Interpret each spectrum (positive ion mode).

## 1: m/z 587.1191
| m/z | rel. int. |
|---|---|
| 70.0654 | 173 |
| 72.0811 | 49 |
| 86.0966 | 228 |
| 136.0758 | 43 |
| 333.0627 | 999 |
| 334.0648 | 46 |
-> Fragments with one fitting formula: 86.0966 C5H12N+, 70.0654 C4H8N+. Observed at 217 s.

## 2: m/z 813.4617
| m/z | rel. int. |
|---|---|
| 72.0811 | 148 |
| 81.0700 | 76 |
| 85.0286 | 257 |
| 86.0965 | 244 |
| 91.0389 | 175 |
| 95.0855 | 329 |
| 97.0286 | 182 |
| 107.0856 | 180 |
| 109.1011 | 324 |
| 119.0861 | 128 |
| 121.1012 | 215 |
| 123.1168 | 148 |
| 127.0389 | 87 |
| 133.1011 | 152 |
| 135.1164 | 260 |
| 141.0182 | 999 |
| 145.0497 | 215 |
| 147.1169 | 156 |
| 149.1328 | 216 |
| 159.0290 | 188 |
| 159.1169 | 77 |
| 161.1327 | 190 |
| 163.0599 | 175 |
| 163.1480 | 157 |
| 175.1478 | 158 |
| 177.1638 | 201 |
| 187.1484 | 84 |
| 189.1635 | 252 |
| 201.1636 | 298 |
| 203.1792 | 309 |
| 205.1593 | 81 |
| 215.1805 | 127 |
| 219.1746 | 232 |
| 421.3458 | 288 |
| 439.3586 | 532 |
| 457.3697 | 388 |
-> Fragments with one fitting formula: 135.1164 C10H15+, 109.1011 C8H13+, 95.0855 C7H11+. Observed at 227 s.

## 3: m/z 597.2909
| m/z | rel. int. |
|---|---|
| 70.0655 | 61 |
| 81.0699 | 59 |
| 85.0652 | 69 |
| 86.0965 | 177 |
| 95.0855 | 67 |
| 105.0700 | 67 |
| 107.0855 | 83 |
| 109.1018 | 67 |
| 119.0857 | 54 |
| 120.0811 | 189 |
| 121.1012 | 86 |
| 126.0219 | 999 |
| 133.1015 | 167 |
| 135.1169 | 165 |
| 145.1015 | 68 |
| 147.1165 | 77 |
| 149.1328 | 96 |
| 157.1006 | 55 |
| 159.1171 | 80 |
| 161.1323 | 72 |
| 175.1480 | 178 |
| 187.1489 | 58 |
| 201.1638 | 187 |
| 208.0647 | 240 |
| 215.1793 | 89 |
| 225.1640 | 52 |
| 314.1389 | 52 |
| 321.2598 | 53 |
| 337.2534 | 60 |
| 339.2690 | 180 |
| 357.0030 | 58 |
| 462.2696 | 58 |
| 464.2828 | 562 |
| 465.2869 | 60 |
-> [M+NH4]+ of C26H45NO9S2; probably Taurochenodeoxycholic acid 3-sulfate, CC(CCC(=O)NCCS(=O)(=O)O)C1CCC2C3C(O)CC4CC(OS(=O)(=O)O)CCC4(C)C3CCC12C or a near isomer. Observed at 241 s.
Chance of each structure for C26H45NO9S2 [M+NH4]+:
- Taurochenodeoxycholic acid 3-sulfate, CC(CCC(=O)NCCS(=O)(=O)O)C1CCC2C3C(O)CC4CC(OS(=O)(=O)O)CCC4(C)C3CCC12C, p=36%
- Taurochenodeoxycholic acid 7-sulfate, CC(CCC(=O)NCCS(=O)(=O)O)C1CCC2C3C(OS(=O)(=O)O)CC4CC(O)CCC4(C)C3CCC12C, p=12%
- taurodeoxycholic acid 3-sulfate, CC(CCC(=O)NCCS(=O)(=O)O)C1CCC2C3CCC4CC(OS(=O)(=O)O)CCC4(C)C3CC(O)C12C, p=9%
- other, p=43%

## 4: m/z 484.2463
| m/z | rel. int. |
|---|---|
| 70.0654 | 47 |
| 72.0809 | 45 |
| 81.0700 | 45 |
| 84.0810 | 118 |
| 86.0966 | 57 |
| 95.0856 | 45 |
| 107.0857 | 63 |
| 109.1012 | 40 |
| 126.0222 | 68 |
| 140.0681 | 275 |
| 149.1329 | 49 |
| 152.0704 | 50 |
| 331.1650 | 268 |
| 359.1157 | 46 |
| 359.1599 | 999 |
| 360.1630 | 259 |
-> Best ion formula, uncertain: C27H30N7O2+. Observed at 245 s.

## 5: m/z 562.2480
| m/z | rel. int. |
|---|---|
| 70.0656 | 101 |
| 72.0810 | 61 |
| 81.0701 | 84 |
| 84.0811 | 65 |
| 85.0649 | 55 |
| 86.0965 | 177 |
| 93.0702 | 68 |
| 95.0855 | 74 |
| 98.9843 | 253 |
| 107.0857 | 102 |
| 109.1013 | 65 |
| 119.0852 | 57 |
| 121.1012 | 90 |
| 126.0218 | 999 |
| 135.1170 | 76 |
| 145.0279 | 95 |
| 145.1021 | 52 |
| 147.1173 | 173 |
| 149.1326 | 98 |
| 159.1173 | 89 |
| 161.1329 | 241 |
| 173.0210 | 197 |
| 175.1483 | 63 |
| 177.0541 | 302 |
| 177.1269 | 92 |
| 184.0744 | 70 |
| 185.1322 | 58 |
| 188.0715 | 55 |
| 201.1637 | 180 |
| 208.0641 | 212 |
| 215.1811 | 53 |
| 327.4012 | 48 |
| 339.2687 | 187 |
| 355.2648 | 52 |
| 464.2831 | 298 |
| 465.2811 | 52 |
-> Fragments with one fitting formula: 161.1329 C12H17+, 147.1173 C11H15+, 86.0965 C5H12N+. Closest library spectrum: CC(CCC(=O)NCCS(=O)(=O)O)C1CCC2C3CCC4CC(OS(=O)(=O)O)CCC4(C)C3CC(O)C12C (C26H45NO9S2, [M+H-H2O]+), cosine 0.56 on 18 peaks; too weak to name it. Observed at 246 s.

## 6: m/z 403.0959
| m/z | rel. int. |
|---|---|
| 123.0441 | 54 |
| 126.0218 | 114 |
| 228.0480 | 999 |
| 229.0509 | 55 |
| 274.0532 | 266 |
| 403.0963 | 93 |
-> Neutral losses: C5H7NO3 to 274.0532. Assigned ions: 274.0532 C14H12NO3S+, 228.0480 C13H10NOS+, 126.0218 C2H8NO3S+, 123.0441 C7H7O2+. Best ion formula, uncertain: C19H19N2O6S+. Observed at 249 s.

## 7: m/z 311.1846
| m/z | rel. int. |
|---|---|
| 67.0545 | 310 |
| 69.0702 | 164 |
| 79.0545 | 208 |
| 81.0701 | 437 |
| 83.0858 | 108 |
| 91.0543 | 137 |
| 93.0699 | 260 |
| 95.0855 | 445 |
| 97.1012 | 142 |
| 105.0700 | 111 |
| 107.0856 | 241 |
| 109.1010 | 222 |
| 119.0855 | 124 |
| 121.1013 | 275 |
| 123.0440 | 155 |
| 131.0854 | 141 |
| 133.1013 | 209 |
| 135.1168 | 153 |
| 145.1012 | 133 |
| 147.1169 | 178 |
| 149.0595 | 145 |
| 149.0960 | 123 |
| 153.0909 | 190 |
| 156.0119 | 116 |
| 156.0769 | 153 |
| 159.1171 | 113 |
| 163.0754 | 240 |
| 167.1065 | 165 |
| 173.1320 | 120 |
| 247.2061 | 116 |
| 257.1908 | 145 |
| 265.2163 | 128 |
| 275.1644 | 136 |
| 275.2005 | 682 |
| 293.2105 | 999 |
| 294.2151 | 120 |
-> Neutral losses: 2 H2O to 275.1644. Best ion formula, uncertain: C17H27O5+. Observed at 254 s.

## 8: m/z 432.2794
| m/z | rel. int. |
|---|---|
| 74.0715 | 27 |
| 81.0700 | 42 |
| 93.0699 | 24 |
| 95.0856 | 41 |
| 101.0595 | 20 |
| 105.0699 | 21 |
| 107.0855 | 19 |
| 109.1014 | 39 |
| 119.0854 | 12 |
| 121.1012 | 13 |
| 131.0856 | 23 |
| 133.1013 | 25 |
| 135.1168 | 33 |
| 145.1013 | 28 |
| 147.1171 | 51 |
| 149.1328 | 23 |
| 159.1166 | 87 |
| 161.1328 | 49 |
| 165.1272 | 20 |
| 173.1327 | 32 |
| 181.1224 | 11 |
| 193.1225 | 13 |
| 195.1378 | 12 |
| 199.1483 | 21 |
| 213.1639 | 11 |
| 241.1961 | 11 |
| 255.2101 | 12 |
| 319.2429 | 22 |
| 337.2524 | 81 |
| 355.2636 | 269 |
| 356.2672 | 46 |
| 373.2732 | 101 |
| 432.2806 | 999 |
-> [M+Na]+ of C24H40O5; a weak lead is cholic acid, CC(CCC(=O)O)C1CCC2C3C(O)CC4CC(O)CCC4(C)C3CC(O)C12C or something close to it. What was isolated is the M+1 isotope of that ion. Observed at 269 s.

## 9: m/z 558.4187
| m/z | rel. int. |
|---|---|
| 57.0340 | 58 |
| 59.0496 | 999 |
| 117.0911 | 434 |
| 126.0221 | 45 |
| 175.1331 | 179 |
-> [M+NH4]+ of C27H56O10, probably PPG (9), CC(O)COC(C)COC(C)COC(C)COC(C)COC(C)COC(C)COC(C)COC(C)CO. Observed at 297 s.
Chance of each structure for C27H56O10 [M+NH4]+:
- PPG (9), CC(O)COC(C)COC(C)COC(C)COC(C)COC(C)COC(C)COC(C)COC(C)CO, p=77%
- other, p=23%

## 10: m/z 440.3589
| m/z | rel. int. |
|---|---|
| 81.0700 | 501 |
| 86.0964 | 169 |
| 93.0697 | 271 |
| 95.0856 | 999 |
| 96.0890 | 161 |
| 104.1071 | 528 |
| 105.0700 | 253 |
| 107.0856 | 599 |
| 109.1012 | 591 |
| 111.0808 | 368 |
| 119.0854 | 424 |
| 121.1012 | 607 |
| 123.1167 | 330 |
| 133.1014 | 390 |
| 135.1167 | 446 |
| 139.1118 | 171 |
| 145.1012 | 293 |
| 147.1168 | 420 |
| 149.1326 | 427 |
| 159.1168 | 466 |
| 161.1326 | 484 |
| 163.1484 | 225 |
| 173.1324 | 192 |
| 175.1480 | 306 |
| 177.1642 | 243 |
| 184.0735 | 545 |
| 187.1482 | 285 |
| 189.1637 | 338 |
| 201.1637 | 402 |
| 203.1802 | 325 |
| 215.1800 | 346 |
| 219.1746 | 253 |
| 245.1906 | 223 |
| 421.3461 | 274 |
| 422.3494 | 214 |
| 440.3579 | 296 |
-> Neutral losses: H2O to 422.3494. Fragments with one fitting formula: 121.1012 C9H13+, 107.0856 C8H11+, 95.0856 C7H11+. Observed at 302 s.

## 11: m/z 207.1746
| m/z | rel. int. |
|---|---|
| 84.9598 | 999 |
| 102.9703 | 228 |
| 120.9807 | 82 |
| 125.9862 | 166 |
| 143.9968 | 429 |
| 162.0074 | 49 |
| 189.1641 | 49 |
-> Best ion formula, uncertain: C14H23O+. The call may need more than this one scan. Some main peaks are unassigned, so the spectrum may be mixed. Observed at 316 s.

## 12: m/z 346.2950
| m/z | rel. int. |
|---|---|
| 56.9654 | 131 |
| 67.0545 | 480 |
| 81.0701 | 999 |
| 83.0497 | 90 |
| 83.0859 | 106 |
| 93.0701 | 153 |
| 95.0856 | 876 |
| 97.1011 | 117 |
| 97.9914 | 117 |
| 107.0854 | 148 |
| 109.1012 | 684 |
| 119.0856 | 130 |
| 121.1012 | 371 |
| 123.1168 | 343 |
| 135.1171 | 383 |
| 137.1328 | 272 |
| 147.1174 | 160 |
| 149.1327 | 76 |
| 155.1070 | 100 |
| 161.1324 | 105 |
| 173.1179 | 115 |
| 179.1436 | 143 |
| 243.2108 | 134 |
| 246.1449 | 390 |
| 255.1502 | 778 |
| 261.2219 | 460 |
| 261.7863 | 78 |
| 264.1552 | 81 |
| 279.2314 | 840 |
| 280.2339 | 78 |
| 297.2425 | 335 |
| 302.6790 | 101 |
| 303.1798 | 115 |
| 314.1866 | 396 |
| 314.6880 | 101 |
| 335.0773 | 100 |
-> Main product ions: 279.2314 C18H31O2+, 109.1012 C8H13+, 95.0856 C7H11+, 81.0701 C6H9+. C19H40NO4+; most likely C19H36O4 as [M+NH4]+. No structure assigned. Observed at 318 s.

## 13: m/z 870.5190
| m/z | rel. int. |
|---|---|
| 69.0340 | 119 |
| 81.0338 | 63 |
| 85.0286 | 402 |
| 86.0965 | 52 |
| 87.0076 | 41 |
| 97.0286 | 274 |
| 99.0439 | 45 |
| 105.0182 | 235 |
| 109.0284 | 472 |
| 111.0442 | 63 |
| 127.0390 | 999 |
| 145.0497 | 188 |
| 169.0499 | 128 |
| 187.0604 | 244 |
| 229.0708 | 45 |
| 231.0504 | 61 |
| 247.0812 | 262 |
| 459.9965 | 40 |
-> Fragment formulas: 127.0390 C6H7O3+, 109.0284 C6H5O2+, 97.0286 C5H5O2+, 85.0286 C4H5O2+. C45H76NO15+; most likely C45H72O15 as [M+NH4]+. No structure assigned. Observed at 325 s.

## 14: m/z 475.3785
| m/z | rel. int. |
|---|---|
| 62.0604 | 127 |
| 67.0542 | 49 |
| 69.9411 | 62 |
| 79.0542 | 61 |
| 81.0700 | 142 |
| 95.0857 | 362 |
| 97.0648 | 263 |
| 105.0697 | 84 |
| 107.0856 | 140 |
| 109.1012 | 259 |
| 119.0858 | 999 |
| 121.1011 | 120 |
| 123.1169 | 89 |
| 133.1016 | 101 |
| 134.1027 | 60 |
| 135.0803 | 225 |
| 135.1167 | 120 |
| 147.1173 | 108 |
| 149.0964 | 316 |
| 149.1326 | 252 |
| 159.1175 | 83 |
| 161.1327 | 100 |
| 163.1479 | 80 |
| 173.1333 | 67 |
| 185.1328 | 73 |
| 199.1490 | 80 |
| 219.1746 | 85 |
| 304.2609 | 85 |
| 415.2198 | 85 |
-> C30H51O4+; most likely C30H50O4 as [M+H]+. No structure assigned. Observed at 333 s.
Chance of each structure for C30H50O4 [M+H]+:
- tetrahydroxysqualene, CC(=CCCC=C(C)CCC=C(C)CCC=C(CO)CO)CCC=C(C)CCC=C(CO)CO, p=24%
- CC(C)=CCCC(C)=CCCC(C)=CCCC=C(C)CCC=C(C)CCC=C(CO)C(O)(O)O, p=7%
- Soyasapogenol A, CC1(C)CC2C3=CCC4C5(C)CCC(O)C(C)(CO)C5CCC4(C)C3(C)CCC2(C)C(O)C1O, p=7%
- Inoterpene E, CC(C)(C=CCC(CO)C1CCC2(C)C3=C(CCC12C)C1(C)CCC(O)C(C)(C)C1CC3)OO, p=3%
- other, p=59%

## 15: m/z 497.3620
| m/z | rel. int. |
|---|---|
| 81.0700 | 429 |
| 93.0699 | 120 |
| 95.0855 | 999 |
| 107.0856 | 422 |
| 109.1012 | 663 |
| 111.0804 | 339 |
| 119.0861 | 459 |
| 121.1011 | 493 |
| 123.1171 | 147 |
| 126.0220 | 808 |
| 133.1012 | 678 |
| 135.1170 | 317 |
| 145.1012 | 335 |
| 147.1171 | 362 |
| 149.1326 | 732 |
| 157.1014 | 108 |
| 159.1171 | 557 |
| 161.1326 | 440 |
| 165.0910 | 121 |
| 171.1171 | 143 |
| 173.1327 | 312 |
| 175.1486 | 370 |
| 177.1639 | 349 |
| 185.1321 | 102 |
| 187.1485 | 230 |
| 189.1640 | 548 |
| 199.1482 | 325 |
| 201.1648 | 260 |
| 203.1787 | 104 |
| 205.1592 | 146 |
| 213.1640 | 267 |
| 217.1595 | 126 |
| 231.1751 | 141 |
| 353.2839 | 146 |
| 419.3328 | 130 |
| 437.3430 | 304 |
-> Neutral losses: C2H4O2 to 437.3430. Fragments with one fitting formula: 149.1326 C11H17+, 133.1012 C10H13+, 95.0855 C7H11+. Observed at 339 s.

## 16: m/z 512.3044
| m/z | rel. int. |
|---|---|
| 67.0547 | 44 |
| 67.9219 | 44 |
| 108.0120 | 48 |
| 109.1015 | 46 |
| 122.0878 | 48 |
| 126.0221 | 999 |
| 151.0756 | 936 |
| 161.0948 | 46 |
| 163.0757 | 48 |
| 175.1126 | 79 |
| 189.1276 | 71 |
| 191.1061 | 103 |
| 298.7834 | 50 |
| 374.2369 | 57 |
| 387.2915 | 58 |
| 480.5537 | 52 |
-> C27H46NO6S+; most likely C27H45NO6S as [M+H]+. No structure assigned. Observed at 354 s.
Chance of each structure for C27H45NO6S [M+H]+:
- Cc1c(O)cc2c(c1C)OC(C)(CCCC(C)CCCC(C)CCC(=O)NCCS(=O)(=O)O)CC2 (in silico), p=17%
- other, p=83%
